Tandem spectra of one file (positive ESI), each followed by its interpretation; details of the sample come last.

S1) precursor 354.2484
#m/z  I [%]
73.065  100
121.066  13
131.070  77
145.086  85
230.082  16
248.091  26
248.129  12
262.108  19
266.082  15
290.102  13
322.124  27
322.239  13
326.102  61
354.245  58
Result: Small ions: 145.086 C7H13O3+, 131.070 C6H11O3+, 73.065 C4H9O+. Tentative formulas, best first: C16H36NO7+ 0.32. RT = 648 s

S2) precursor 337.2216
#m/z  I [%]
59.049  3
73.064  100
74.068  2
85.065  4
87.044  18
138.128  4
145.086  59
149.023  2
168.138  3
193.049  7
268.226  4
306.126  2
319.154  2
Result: Ion formula probably C16H33O7+. Estimated probability 0.51. RT = 649 s.
Peak formulas, by exact mass: 73.064 C4H9O+; 85.065 C5H9O+; 87.044 C4H7O2+; 145.086 C7H13O3+

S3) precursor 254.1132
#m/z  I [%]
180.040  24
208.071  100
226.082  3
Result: Ion C11H16N3O4+, likely [M+H]+ of C11H15N3O4; structure open. Estimated probability 0.75. RT = 655 s.
Peak formulas, by exact mass: 180.040 C7H6N3O3+ (loss of C4H10O); 208.071 C9H10N3O3+ (loss of C2H6O)
Ranked candidates for C11H15N3O4 [M+H]+: diethyl 2-[(1H-pyrazol-5-ylamino)methylidene]propanedioate, CCOC(=O)C(=CNc1ccn[nH]1)C(=O)OCC (0.06); diethyl 2,6-diaminopyridine-3,5-dicarboxylate, CCOC(=O)c1cc(C(=O)OCC)c(N)nc1N (0.05); something else (0.89)

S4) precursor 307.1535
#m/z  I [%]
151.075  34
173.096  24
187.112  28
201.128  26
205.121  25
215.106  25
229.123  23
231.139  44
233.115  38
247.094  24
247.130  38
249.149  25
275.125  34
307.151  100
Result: Ion formula C17H23O5+; adduct and structure open. Estimated probability 1.00. RT = 656 s.
Peak formulas, by exact mass: 151.075 C9H11O2+; 173.096 C12H13O+; 187.112 C13H15O+; 201.128 C14H17O+; 215.106 C14H15O2+ (loss of C3H8O3); 229.123 C15H17O2+ (loss of C2H6O3); 249.149 C15H21O3+ (loss of C2H2O2); 307.151 C17H23O5+ precursor

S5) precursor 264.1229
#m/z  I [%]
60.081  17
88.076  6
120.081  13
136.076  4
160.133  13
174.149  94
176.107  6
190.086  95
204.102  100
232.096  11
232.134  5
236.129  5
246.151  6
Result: Ion C14H18NO4+, likely [M+H]+ of C14H17NO4; structure open. Estimated probability 0.73. RT = 657 s.
Peak formulas, by exact mass: 60.081 C3H10N+; 88.076 C4H10NO+; 120.081 C8H10N+; 136.076 C8H10NO+; 176.107 C11H14NO+ (loss of C3H4O3); 190.086 C11H12NO2+ (loss of C3H6O2); 204.102 C12H14NO2+ (loss of C2H4O2); 232.096 C13H14NO3+ (loss of CH4O)

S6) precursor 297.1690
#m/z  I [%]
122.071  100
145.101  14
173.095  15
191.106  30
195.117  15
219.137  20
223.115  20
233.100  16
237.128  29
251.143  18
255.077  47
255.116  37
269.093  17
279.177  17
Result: Ion formula probably C16H25O5+. A better scan would help confirm this. RT = 659 s

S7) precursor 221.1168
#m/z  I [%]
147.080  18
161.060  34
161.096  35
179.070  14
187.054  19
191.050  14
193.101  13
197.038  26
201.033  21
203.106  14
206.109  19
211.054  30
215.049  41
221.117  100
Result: Ion formula probably C13H17O3+. RT = 661 s

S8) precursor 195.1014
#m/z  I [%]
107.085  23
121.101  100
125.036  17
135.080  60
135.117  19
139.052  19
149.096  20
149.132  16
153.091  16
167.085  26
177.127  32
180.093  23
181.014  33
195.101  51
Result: Ion C11H15O3+, likely [M+H]+ of C11H14O3; structure open. Estimated probability 0.78. RT = 663 s.
Peak formulas, by exact mass: 107.085 C8H11+ (loss of C3H4O3); 121.101 C9H13+ (loss of C2H2O3); 135.080 C9H11O+ (loss of C2H4O2); 149.096 C10H13O+ (loss of CH2O2); 153.091 C9H13O2+ (loss of C2H2O); 195.101 C11H15O3+ precursor

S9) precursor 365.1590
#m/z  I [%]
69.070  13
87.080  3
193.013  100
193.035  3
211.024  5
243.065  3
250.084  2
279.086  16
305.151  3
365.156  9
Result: Ion formula probably C19H25O7+. Estimated probability 0.83. RT = 664 s.
Peak formulas, by exact mass: 69.070 C5H9+; 193.013 C9H5O5+; 211.024 C9H7O6+; 279.086 C14H15O6+ (loss of C5H10O); 365.156 C19H25O7+ precursor

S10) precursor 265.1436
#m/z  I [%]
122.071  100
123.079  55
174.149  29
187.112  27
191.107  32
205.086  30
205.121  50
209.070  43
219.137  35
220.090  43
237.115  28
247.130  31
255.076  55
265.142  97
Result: Ion C15H21O4+, likely [M+H]+ of C15H20O4; structure open. RT = 674 s

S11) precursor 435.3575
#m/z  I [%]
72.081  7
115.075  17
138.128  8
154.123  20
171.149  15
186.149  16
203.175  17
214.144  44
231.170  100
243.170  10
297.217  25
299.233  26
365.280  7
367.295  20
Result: Ion formula probably C26H47N2O3+. Estimated probability 0.61. RT = 677 s.
Peak formulas, by exact mass: 72.081 C4H10N+; 115.075 C6H11O2+; 138.128 C9H16N+; 154.123 C9H16NO+; 171.149 C9H19N2O+; 186.149 C10H20NO2+; 203.175 C10H23N2O2+; 214.144 C11H20NO3+; 231.170 C11H23N2O3+; 243.170 C12H23N2O3+; 297.217 C16H29N2O3+; 299.233 C16H31N2O3+; 365.280 C21H37N2O3+ (loss of C5H10); 367.295 C21H39N2O3+ (loss of C5H8)

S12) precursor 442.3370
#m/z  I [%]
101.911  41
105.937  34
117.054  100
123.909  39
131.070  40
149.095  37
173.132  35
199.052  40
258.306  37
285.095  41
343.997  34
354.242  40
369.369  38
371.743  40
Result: Ion formula C21H48NO8+; adduct and structure open. A better scan would help confirm this. RT = 681 s

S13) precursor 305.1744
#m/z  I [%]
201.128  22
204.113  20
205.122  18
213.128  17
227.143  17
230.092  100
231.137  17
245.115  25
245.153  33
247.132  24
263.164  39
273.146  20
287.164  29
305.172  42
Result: Ion C18H25O4+, likely [M+H]+ of C18H24O4; structure open. Estimated probability 0.73. RT = 681 s.
Peak formulas, by exact mass: 201.128 C14H17O+; 204.113 C13H16O2+•; 205.122 C13H17O2+; 213.128 C15H17O+ (loss of C3H8O3); 227.143 C16H19O+ (loss of C2H6O3); 230.092 C14H14O3+•; 231.137 C15H19O2+ (loss of C3H6O2); 245.153 C16H21O2+ (loss of C2H4O2); 247.132 C15H19O3+ (loss of C3H6O); 263.164 C16H23O3+ (loss of C2H2O); 287.164 C18H23O3+ (loss of H2O); 305.172 C18H25O4+ precursor

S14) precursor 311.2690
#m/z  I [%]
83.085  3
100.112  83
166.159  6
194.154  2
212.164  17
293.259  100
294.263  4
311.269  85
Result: [M+H]+ of C18H34N2O2; best candidate, uncertain: 1,8-diazacycloicosane-9,20-dione, O=C1CCCCCCCCCCC(=O)NCCCCCCN1. Estimated probability 0.52. RT = 686 s.
Peak formulas, by exact mass: 100.112 C6H14N+; 166.159 C11H20N+; 212.164 C12H22NO2+ (loss of C6H13N); 293.259 C18H33N2O+ (loss of H2O); 311.269 C18H35N2O2+ precursor
Ranked candidates for C18H34N2O2 [M+H]+: 1,8-diazacycloicosane-9,20-dione, O=C1CCCCCCCCCCC(=O)NCCCCCCN1 (0.52); something else (0.48)

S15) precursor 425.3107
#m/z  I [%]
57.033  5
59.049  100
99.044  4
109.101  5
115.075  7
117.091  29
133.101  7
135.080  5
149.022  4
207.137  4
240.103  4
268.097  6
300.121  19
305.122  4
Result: Likely PPG (7), CC(O)COC(C)COC(C)COC(C)COC(C)COC(C)COC(C)CO (C21H44O8, [M+H]+). Likely class: Organooxygen compounds. Estimated probability 0.83. RT = 691 s.
Peak formulas, by exact mass: 57.033 C3H5O+; 59.049 C3H7O+; 109.101 C8H13+; 115.075 C6H11O2+; 117.091 C6H13O2+; 133.101 C10H13+; 135.080 C9H11O+
Ranked candidates for C21H44O8 [M+H]+: PPG (7), CC(O)COC(C)COC(C)COC(C)COC(C)COC(C)COC(C)CO (0.83); something else (0.17)

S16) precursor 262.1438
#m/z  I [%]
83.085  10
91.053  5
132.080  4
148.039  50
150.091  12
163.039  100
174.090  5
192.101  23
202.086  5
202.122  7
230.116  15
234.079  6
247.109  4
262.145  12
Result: Likely methyl 2-(cyclohexylcarbamoyl)benzoate, COC(=O)c1ccccc1C(=O)NC1CCCCC1 (C15H19NO3, [M+H]+). Likely class: Benzene and substituted derivatives. Estimated probability 0.71. RT = 692 s.
Peak formulas, by exact mass: 83.085 C6H11+; 91.053 C7H7+; 132.080 C9H10N+; 148.039 C8H6NO2+; 150.091 C9H12NO+; 163.039 C9H7O3+ (loss of C6H13N); 192.101 C11H14NO2+ (loss of C4H6O); 202.086 C12H12NO2+ (loss of C3H8O); 202.122 C13H16NO+ (loss of C2H4O2); 230.116 C14H16NO2+ (loss of CH4O); 262.145 C15H20NO3+ precursor
Ranked candidates for C15H19NO3 [M+H]+: methyl 2-(cyclohexylcarbamoyl)benzoate, COC(=O)c1ccccc1C(=O)NC1CCCCC1 (0.71); something else (0.29)

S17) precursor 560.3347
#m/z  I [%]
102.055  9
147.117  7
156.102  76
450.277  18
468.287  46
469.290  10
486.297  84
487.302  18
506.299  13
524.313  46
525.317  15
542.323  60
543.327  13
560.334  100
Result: Mass differences fit H2O to 542.323, 2 H2O to 524.313. Small ions: 156.102 C8H14NO2+, 147.117 C11H15+, 102.055 C4H8NO2+. RT = 695 s

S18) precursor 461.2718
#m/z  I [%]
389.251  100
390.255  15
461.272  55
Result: Ion C21H42NaO9+, likely [M+Na]+ of C21H42O9; structure open. Estimated probability 0.78. RT = 701 s.
Peak formulas, by exact mass: 389.251 C18H38NaO7+ (loss of C3H4O2); 461.272 C21H42NaO9+ precursor
Ranked candidates for C21H42O9 [M+Na]+: CC(O)COC(C)COC(C)COC(C)COC(C)COC(C)COCCC(=O)O (0.24); CC(O)COC(C)COC(C)COC(C)COC(C)COC(C)COC(C)C(=O)O (in silico) (0.11); something else (0.65)

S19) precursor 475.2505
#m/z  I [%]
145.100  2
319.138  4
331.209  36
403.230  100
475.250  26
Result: Ion C21H40NaO10+, likely [M+Na]+ of C21H40O10; structure open. Likely class: Carboxylic acids and derivatives. Estimated probability 0.84. RT = 702 s.
Peak formulas, by exact mass: 331.209 C15H32NaO6+; 403.230 C18H36NaO8+ (loss of C3H4O2); 475.250 C21H40NaO10+ precursor

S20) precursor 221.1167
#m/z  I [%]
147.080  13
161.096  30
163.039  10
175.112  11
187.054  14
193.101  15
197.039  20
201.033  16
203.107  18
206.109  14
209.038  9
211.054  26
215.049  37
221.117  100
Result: Ion formula probably C13H17O3+. RT = 704 s

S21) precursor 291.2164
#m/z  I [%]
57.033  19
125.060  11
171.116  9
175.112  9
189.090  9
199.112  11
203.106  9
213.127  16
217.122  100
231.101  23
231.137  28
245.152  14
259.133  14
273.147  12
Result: Ion formula C15H31O5+; adduct and structure open. A better scan would help confirm this. RT = 705 s

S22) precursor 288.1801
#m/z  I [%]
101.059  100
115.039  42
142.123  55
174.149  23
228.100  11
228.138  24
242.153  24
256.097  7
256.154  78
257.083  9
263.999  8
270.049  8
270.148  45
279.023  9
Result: Ion C14H26NO5+, likely [M+H]+ of C14H25NO5; structure open. Likely class: Fatty Acyls. Estimated probability 0.89. RT = 706 s.
Peak formulas, by exact mass: 101.059 C5H9O2+; 115.039 C5H7O3+; 142.123 C8H16NO+; 174.149 C9H20NO2+; 256.154 C13H22NO4+ (loss of CH4O)

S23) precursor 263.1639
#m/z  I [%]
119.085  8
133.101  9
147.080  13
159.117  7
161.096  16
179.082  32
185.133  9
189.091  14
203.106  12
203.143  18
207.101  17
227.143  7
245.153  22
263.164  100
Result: Ion formula C16H23O3+; adduct and structure open. Estimated probability 1.00. RT = 708 s.
Peak formulas, by exact mass: 119.085 C9H11+; 133.101 C10H13+; 147.080 C10H11O+; 159.117 C12H15+; 161.096 C11H13O+; 185.133 C14H17+ (loss of C2H6O3); 189.091 C12H13O2+ (loss of C4H10O); 203.106 C13H15O2+ (loss of C3H8O); 203.143 C14H19O+ (loss of C2H4O2); 207.101 C12H15O3+ (loss of C4H8); 227.143 C16H19O+ (loss of 2 H2O); 245.153 C16H21O2+ (loss of H2O); 263.164 C16H23O3+ precursor

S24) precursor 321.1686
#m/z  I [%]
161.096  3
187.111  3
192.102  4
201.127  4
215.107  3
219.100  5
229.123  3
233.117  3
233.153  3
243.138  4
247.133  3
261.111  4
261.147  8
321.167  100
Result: Ion formula probably C18H25O5+. Estimated probability 0.84. RT = 713 s.
Peak formulas, by exact mass: 161.096 C11H13O+; 187.111 C13H15O+; 201.127 C14H17O+; 219.100 C13H15O3+; 229.123 C15H17O2+ (loss of C3H8O3); 233.117 C14H17O3+ (loss of C4H8O2); 233.153 C15H21O2+ (loss of C3H4O3); 243.138 C16H19O2+ (loss of C2H6O3); 247.133 C15H19O3+ (loss of C3H6O2); 261.111 C15H17O4+ (loss of C3H8O); 261.147 C16H21O3+ (loss of C2H4O2); 321.167 C18H25O5+ precursor

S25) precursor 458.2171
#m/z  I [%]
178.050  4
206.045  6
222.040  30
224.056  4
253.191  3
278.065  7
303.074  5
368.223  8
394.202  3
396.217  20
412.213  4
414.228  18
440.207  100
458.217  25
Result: Ion C25H32NO7+, likely [M+H]+ of C25H31NO7; structure open. Estimated probability 0.77. RT = 714 s.
Peak formulas, by exact mass: 206.045 C10H8NO4+; 222.040 C10H8NO5+; 278.065 C13H12NO6+; 396.217 C24H30NO4+ (loss of CH2O3); 414.228 C24H32NO5+ (loss of CO2); 440.207 C25H30NO6+ (loss of H2O); 458.217 C25H32NO7+ precursor
Ranked candidates for C25H31NO7 [M+H]+: Thallusin, CC1(C)CCCC2(C)C1CCC1(C)OC(C(=O)O)=C(c3ccc(C(=O)O)nc3C(=O)O)CC12 (0.34); something else (0.66)

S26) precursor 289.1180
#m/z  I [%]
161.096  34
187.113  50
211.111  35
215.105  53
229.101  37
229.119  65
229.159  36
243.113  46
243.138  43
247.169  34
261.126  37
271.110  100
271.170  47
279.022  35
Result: Ion C15H17N2O4+, likely [M+H]+ of C15H16N2O4; structure open. RT = 726 s

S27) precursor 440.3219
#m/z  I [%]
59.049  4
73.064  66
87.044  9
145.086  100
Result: Ion C21H46NO8+, likely [M+NH4]+ of C21H42O8; structure open. Estimated probability 0.84. RT = 746 s.
Peak formulas, by exact mass: 59.049 C3H7O+; 73.064 C4H9O+; 87.044 C4H7O2+; 145.086 C7H13O3+

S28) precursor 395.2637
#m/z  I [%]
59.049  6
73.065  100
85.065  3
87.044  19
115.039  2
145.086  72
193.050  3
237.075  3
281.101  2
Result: Ion formula probably C19H39O8+. Estimated probability 0.55. RT = 747 s.
Peak formulas, by exact mass: 59.049 C3H7O+; 73.065 C4H9O+; 87.044 C4H7O2+; 145.086 C7H13O3+

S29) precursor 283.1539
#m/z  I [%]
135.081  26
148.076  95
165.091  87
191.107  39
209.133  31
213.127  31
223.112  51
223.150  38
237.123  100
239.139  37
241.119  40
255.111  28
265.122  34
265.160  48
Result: Ion formula C15H23O5+; adduct and structure open. A better scan would help confirm this. RT = 752 s

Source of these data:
Source given for the study: environmental samples
MS platform: Q Exactive
Preparation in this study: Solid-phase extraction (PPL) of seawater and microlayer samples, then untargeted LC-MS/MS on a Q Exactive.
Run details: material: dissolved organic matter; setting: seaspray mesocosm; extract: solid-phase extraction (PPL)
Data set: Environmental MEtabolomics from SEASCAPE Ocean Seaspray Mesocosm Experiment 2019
